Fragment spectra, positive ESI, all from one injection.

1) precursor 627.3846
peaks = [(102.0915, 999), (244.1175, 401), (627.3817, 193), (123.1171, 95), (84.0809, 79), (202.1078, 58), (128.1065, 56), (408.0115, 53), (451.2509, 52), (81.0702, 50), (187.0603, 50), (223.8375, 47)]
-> Candidate ion formulas, none certain: C32H55N2O10+ (82% of fragment height). By mass alone: 123.1171 C9H15+, 102.0915 C5H12NO+, 84.0809 C5H10N+, 81.0702 C6H9+. Retention 2.4 min.

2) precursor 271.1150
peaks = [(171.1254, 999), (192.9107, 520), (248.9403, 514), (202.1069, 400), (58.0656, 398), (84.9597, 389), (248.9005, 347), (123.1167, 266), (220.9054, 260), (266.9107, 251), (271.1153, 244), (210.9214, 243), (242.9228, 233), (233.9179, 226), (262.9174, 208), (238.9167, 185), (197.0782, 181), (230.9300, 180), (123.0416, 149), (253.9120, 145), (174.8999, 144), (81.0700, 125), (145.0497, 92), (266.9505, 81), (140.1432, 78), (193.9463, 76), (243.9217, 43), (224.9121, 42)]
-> Likely inorganic or metal-containing ion. A better scan would help confirm this. Retention 2.4 min.

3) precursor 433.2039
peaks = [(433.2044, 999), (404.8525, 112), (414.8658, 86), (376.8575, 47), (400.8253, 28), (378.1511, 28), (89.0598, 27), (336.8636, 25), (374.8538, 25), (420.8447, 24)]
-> Tentative composition C18H34NaO10+. This ion alone may not settle the call. Retention 2.4 min.

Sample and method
Mass spectrometer: Q Exactive
Study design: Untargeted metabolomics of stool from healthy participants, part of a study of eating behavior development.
Run type: blank
Method: C18 RP-UHPLC, Q Exactive, positive mode
Data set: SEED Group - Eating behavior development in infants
